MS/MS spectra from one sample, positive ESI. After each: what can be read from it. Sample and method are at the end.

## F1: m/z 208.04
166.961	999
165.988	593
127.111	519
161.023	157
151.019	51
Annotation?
Likely inorganic or metal-containing ion. A better scan would help confirm this. Estimated probability 0.75. Observed at 1264 s.

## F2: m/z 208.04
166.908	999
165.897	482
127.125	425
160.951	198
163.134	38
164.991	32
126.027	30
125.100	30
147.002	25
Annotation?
Likely inorganic or metal-containing ion. A better scan would help confirm this. Estimated probability 0.76. Observed at 1265 s.

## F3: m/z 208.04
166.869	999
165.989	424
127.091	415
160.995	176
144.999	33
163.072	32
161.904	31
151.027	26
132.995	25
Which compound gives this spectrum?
Likely inorganic or metal-containing ion. A better scan would help confirm this. Estimated probability 0.74. Observed at 1274 s.

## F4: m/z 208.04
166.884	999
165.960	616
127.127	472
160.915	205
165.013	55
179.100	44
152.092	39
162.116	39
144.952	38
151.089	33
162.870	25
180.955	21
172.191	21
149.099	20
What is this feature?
Likely inorganic or metal-containing ion. A better scan would help confirm this. Estimated probability 0.75. Observed at 1262 s.

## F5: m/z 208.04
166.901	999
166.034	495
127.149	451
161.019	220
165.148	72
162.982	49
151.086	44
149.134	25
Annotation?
Likely inorganic or metal-containing ion. A better scan would help confirm this. Estimated probability 0.77. Observed at 1268 s.

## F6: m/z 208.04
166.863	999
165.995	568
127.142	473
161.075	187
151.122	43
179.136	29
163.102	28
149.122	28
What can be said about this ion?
Likely inorganic or metal-containing ion. A better scan would help confirm this. Estimated probability 0.76. Observed at 1273 s.

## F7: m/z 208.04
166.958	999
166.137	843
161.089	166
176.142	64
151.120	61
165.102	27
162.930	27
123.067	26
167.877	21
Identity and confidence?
Likely inorganic or metal-containing ion. A better scan would help confirm this. Estimated probability 0.74. Observed at 1276 s.

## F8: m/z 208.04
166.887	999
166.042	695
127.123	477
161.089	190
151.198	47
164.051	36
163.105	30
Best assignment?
Likely inorganic or metal-containing ion. A better scan would help confirm this. Estimated probability 0.78. Observed at 1277 s.

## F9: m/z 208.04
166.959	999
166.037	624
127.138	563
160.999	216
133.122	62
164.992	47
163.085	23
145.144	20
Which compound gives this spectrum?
Likely inorganic or metal-containing ion. A better scan would help confirm this. Estimated probability 0.75. Observed at 1263 s.

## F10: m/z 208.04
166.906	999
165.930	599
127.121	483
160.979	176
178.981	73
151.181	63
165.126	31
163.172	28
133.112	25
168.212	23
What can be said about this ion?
Likely inorganic or metal-containing ion. Estimated probability 0.80. Observed at 1275 s.

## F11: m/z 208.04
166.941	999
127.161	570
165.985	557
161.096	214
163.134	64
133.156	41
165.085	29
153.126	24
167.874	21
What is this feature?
Likely inorganic or metal-containing ion. A better scan would help confirm this. Estimated probability 0.61. Observed at 1278 s.

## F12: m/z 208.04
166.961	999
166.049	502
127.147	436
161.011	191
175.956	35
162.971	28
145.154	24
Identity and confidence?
Likely inorganic or metal-containing ion. A better scan would help confirm this. Estimated probability 0.74. Observed at 1271 s.

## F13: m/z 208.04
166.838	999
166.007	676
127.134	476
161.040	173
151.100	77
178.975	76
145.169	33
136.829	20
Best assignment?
Likely inorganic or metal-containing ion. A better scan would help confirm this. Estimated probability 0.77. Observed at 1269 s.

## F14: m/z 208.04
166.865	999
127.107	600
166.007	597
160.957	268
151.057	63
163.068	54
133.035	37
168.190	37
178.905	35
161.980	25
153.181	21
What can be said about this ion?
Likely inorganic or metal-containing ion. A better scan would help confirm this. Estimated probability 0.67. Observed at 1267 s.

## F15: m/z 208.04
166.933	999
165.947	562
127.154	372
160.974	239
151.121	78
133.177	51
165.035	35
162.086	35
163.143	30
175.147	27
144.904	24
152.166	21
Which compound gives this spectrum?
Likely inorganic or metal-containing ion. A better scan would help confirm this. Estimated probability 0.78. Observed at 1270 s.

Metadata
Organism or sample type: Thalassiosira pseudonana
MS platform: Thermo Scientific LTQ FT Ultra
Study design: The study characterizes dissolved organic matter produced by the diatom Thalassiosira pseudonana using untargeted metabolomics. It profiles both intracellular (endo) and extracellular (exo) metabolites.
This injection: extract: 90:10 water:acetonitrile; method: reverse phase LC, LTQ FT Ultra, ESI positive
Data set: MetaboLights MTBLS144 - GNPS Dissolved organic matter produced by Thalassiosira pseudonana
Keywords: Thalassiosira pseudonana
MassIVE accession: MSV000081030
